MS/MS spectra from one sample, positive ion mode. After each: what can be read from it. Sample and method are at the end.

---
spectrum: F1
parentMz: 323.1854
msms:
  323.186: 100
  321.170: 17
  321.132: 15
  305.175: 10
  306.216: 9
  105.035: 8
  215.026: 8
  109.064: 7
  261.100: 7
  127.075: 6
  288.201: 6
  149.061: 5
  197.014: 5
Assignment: Tentative composition C18H27O5+. RT = 4.1 min

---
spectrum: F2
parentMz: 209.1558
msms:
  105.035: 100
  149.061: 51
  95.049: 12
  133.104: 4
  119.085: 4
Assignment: Ion formula C13H21O2+; adduct and structure open. This scan alone may not settle the call. RT = 4.4 min.
Peak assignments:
- 119.085: C9H11+
- 105.035: C7H5O+
- 95.049: C6H7O+

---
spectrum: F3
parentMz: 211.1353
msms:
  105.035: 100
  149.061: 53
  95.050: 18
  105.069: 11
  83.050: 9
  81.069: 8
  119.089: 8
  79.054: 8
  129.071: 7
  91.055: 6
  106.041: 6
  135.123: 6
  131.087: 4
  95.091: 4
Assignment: Ion C12H19O3+, likely [M+H]+ of C12H18O3; structure open. This scan alone may not settle the call. RT = 5.0 min.
Peak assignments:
- 149.061: C9H9O2+
- 131.087: C10H11+
- 129.071: C10H9+
- 105.069: C8H9+
- 105.035: C7H5O+
- 95.050: C6H7O+
- 91.055: C7H7+
- 83.050: C5H7O+
- 81.069: C6H9+
- 79.054: C6H7+

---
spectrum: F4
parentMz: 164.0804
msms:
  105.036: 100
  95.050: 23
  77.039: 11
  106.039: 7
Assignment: Tentative composition C10H11O2+. What was isolated is the M+1 isotope of that ion. RT = 4.5 min

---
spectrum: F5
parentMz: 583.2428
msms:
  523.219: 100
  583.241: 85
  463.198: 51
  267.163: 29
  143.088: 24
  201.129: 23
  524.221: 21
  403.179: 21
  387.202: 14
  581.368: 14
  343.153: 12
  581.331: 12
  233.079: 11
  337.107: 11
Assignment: Tentative composition C26H40NaO13+. RT = 5.1 min.
Peak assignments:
- 583.241: C26H40NaO13+ precursor
- 403.179: C15H31O12+
- 343.153: C18H24NaO5+
- 267.163: C15H23O4+
- 201.129: C14H17O+
- 143.088: C11H11+

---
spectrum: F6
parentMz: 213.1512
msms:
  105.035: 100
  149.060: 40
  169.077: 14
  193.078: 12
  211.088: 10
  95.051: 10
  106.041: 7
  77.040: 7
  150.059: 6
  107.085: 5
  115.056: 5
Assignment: Tentative composition C12H21O3+. This scan alone may not settle the call. RT = 4.8 min.
Peak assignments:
- 115.056: C9H7+
- 107.085: C8H11+
- 105.035: C7H5O+
- 95.051: C6H7O+
- 77.040: C6H5+

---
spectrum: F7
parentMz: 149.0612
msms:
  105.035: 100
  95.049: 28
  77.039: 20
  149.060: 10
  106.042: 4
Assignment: Ion formula C9H9O2+; adduct and structure open. This scan alone may not settle the call. RT = 4.5 min.
Candidates, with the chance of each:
- 2-Hydroxyethyl benzoate, O=C(OCCO)c1ccccc1 as [M+H-H2O]+, p=0.22
- Vinyl benzoate, C=COC(=O)c1ccccc1 as [M+H]+, p=0.15
- not listed, p=0.63
Peak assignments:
- 149.060: C9H9O2+ precursor
- 105.035: C7H5O+
- 95.049: C6H7O+
- 77.039: C6H5+

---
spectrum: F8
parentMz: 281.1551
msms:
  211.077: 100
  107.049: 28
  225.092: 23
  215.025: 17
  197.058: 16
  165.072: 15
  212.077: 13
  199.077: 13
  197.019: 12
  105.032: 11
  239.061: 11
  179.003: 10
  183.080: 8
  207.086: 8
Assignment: Ion C19H21O2+, likely [M+H]+ of C19H20O2; structure open. This scan alone may not settle the call. RT = 4.1 min.
Candidates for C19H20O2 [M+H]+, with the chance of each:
- Oc1ccc2cc1-c1cc(ccc1O)CCCC=CCC2 (in silico), p=0.06
- Oc1ccc2cc1Oc1ccc(cc1)CCCC=CCC2, p=0.04
- not listed, p=0.90
Peak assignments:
- 225.092: C15H13O2+
- 211.077: C14H11O2+
- 199.077: C13H11O2+
- 197.058: C13H9O2+
- 183.080: C13H11O+
- 165.072: C13H9+
- 107.049: C7H7O+
- 105.032: C7H5O+

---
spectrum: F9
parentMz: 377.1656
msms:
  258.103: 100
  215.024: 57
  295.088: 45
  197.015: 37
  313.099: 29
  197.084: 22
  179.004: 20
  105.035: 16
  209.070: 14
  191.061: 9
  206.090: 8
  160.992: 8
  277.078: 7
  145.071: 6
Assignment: Candidate ion formulas, none certain: C18H25N4O3S+, score 0.16. RT = 4.6 min

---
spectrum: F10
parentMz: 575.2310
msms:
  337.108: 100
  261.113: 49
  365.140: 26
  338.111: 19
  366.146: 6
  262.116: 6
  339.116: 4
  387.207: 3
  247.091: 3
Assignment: Tentative composition C31H36NaO9+. This scan alone may not settle the call. RT = 5.0 min

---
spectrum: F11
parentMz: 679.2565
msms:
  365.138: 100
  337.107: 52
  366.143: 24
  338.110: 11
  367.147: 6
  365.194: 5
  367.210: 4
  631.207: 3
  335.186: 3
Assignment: Candidate ion formulas, none certain: C33H43O15+, score 0.30. RT = 4.1 min

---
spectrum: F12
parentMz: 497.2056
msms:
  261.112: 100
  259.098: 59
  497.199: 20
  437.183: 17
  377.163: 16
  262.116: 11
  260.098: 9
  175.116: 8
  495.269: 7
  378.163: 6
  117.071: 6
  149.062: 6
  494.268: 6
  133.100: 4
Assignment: Tentative composition C22H34NaO11+. This scan alone may not settle the call. RT = 4.8 min.
Peak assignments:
- 497.199: C22H34NaO11+ precursor
- 377.163: C20H25O7+
- 259.098: C15H15O4+
- 117.071: C9H9+

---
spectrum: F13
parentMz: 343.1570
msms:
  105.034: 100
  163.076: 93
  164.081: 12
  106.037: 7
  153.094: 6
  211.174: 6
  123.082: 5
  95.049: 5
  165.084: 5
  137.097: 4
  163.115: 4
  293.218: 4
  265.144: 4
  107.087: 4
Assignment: Tentatively Di(propylene glycol) dibenzoate, CC(COCC(C)OC(=O)c1ccccc1)OC(=O)c1ccccc1 (C20H22O5, [M+H]+). RT = 4.3 min.
Candidates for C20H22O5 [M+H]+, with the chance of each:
- Di(propylene glycol) dibenzoate, CC(COCC(C)OC(=O)c1ccccc1)OC(=O)c1ccccc1, p=0.59
- 2-(2-benzoyloxypropoxy)propyl benzoate, CC(COC(=O)c1ccccc1)OCC(C)OC(=O)c1ccccc1, p=0.11
- 3-(3-benzoyloxypropoxy)propyl benzoate, O=C(OCCCOCCCOC(=O)c1ccccc1)c1ccccc1, p=0.10
- 2-(1-benzoyloxypropan-2-yloxy)propyl benzoate, CC(COC(=O)c1ccccc1)OC(C)COC(=O)c1ccccc1, p=0.09
- not listed, p=0.11
Peak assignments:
- 163.076: C10H11O2+
- 137.097: C9H13O+
- 123.082: C8H11O+
- 105.034: C7H5O+
- 95.049: C6H7O+

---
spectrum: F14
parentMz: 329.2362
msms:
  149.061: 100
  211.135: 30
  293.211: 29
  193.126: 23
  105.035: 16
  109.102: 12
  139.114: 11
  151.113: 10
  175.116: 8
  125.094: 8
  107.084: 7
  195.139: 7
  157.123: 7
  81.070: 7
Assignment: A weak lead: FA 18:2;O3, C18H32O5, [M+H]+. RT = 5.0 min.
Peak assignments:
- 293.211: C18H29O3+
- 211.135: C12H19O3+
- 195.139: C12H19O2+
- 157.123: C9H17O2+
- 151.113: C10H15O+
- 149.061: C9H9O2+
- 125.094: C8H13O+
- 109.102: C8H13+
- 107.084: C8H11+
- 105.035: C7H5O+
- 81.070: C6H9+

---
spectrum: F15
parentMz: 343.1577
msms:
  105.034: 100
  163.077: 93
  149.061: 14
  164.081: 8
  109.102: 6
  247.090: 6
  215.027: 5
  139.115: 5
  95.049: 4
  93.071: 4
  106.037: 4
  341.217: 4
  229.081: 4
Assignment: Tentatively Di(propylene glycol) dibenzoate, CC(COCC(C)OC(=O)c1ccccc1)OC(=O)c1ccccc1 (C20H22O5, [M+H]+). RT = 5.0 min.
Candidates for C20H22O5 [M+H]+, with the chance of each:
- Di(propylene glycol) dibenzoate, CC(COCC(C)OC(=O)c1ccccc1)OC(=O)c1ccccc1, p=0.59
- 2-(2-benzoyloxypropoxy)propyl benzoate, CC(COC(=O)c1ccccc1)OCC(C)OC(=O)c1ccccc1, p=0.11
- 3-(3-benzoyloxypropoxy)propyl benzoate, O=C(OCCCOCCCOC(=O)c1ccccc1)c1ccccc1, p=0.10
- 2-(1-benzoyloxypropan-2-yloxy)propyl benzoate, CC(COC(=O)c1ccccc1)OC(C)COC(=O)c1ccccc1, p=0.09
- not listed, p=0.11
Peak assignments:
- 163.077: C10H11O2+
- 149.061: C9H9O2+
- 109.102: C8H13+
- 105.034: C7H5O+
- 95.049: C6H7O+
- 93.071: C7H9+

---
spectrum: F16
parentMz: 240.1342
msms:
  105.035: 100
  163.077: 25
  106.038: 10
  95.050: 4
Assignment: Candidate ion formulas, none certain: C11H18N3O3+, score 0.81. The first would be C11H17N3O3 as [M+H]+. If C11H18N3O3+: assigned ions: 163.077 C10H11O2+, 105.035 C7H5O+, 95.050 C6H7O+. RT = 4.5 min

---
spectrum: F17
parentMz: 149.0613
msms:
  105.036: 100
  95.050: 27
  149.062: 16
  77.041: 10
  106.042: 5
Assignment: Ion formula C9H9O2+; adduct and structure open. This scan alone may not settle the call. Some main peaks are unassigned, so the spectrum may be mixed. RT = 5.1 min

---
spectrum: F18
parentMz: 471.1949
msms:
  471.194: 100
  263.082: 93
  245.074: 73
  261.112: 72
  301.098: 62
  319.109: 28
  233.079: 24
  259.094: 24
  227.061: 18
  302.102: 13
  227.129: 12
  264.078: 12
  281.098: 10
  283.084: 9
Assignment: Candidate ion formulas, none certain: C25H31N2O5S+, score 0.28. RT = 4.9 min

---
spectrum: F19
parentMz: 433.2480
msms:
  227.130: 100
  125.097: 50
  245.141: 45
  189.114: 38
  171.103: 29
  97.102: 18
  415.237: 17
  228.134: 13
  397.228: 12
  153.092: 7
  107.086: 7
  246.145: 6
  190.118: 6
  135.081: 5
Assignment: Probably not a sample metabolite as such: magnesium adduct ion, MgC18H39N3O5S+. RT = 4.9 min

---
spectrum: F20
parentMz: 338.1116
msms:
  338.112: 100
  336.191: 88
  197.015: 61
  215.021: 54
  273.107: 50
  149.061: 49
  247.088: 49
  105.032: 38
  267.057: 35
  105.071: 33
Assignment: Tentative composition C18H18NaO5+. What was isolated is the M+1 isotope of that ion. RT = 4.5 min

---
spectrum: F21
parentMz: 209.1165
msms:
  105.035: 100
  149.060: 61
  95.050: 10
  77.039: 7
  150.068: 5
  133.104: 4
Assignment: Ion C12H17O3+, likely [M+H]+ of C12H16O3; structure open. This scan alone may not settle the call. RT = 4.0 min.
Candidates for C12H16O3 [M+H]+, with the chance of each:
- 2-propoxyethyl benzoate, CCCOCCOC(=O)c1ccccc1, p=0.30
- 2-propan-2-yloxyethyl benzoate, CC(C)OCCOC(=O)c1ccccc1, p=0.08
- not listed, p=0.62
Peak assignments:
- 149.060: C9H9O2+
- 105.035: C7H5O+
- 95.050: C6H7O+
- 77.039: C6H5+

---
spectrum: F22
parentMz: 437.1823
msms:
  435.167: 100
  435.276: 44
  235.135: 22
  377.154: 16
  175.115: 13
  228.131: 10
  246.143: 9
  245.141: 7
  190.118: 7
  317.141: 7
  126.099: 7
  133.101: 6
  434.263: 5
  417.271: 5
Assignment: Ion C20H30NaO9+, likely [M+Na]+ of C20H30O9; structure open. Some main peaks are unassigned, so the spectrum may be mixed. RT = 4.8 min

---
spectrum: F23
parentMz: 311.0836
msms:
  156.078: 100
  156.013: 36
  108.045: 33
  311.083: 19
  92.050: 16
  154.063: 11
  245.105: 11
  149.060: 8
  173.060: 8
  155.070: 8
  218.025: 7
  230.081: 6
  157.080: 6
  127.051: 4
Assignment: [M+H]+ of C12H14N4O4S, probably Sulfadimethoxine, COc1cc(NS(=O)(=O)c2ccc(N)cc2)nc(OC)n1. Class: Benzene and substituted derivatives. This scan alone may not settle the call. RT = 3.9 min.
Candidates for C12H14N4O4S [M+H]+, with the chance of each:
- Sulfadimethoxine, COc1cc(NS(=O)(=O)c2ccc(N)cc2)nc(OC)n1, p=0.73
- sulphamoprine, COc1cc(OC)nc(NS(=O)(=O)c2ccc(N)cc2)n1, p=0.08
- Sulfadoxine, COc1ncnc(NS(=O)(=O)c2ccc(N)cc2)c1OC, p=0.05
- not listed, p=0.14
Peak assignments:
- 311.083: C12H15N4O4S+ precursor
- 245.105: C12H13N4O2+
- 218.025: C6H8N3O4S+
- 156.078: C6H10N3O2+
- 156.013: C6H6NO2S+
- 155.070: C8H11O3+
- 154.063: C6H8N3O2+
- 149.060: C9H9O2+
- 127.051: C5H7N2O2+
- 108.045: C6H6NO+
- 92.050: C6H6N+

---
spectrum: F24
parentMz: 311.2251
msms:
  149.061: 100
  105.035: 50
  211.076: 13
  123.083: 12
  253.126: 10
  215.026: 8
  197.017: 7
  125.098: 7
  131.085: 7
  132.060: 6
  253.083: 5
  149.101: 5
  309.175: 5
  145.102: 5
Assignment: Ion formula C18H31O4+; adduct and structure open. This scan alone may not settle the call. RT = 4.4 min.
Peak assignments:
- 149.061: C9H9O2+
- 145.102: C11H13+
- 131.085: C10H11+
- 105.035: C7H5O+

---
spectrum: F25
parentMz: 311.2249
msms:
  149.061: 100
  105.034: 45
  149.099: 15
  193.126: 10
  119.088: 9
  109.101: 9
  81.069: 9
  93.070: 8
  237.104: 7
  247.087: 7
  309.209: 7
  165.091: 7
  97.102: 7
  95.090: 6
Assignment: Ion formula C18H31O4+; adduct and structure open. This scan alone may not settle the call. RT = 5.2 min.
Peak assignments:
- 165.091: C10H13O2+
- 149.061: C9H9O2+
- 109.101: C8H13+
- 105.034: C7H5O+
- 97.102: C7H13+
- 93.070: C7H9+
- 81.069: C6H9+

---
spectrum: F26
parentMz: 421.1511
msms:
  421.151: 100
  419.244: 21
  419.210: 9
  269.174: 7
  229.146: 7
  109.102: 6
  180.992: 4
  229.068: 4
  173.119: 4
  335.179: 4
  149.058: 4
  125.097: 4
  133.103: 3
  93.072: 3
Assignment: Tentative composition C19H26NaO9+. This scan alone may not settle the call. RT = 4.5 min

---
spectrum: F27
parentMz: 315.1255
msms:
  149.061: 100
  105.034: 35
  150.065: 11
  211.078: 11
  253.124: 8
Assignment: Likely Diethylene glycol dibenzoate, O=C(OCCOCCOC(=O)c1ccccc1)c1ccccc1 or a close isomer (C18H18O5, [M+H]+). RT = 4.3 min.
Candidates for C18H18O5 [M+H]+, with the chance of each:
- Diethylene glycol dibenzoate, O=C(OCCOCCOC(=O)c1ccccc1)c1ccccc1, p=0.48
- not listed, p=0.52
Peak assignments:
- 253.124: C17H17O2+
- 149.061: C9H9O2+
- 105.034: C7H5O+

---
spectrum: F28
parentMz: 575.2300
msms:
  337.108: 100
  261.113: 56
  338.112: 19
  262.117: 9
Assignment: Tentative composition C31H36NaO9+. RT = 4.7 min

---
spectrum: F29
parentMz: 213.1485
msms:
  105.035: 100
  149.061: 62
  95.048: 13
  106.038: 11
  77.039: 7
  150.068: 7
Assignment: Tentative composition C12H21O3+. The call may need more than this one scan. RT = 4.4 min.
Peak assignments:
- 105.035: C7H5O+
- 95.048: C6H7O+
- 77.039: C6H5+

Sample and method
Species: Homo sapiens
Mass spectrometer: maXis
Preparation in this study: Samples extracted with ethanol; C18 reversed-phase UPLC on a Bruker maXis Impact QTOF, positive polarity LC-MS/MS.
Run details: clinical group: healthy late preterm infant; material: skin swab; method: C18 RP-UPLC maXis Impact positive mode
Tags: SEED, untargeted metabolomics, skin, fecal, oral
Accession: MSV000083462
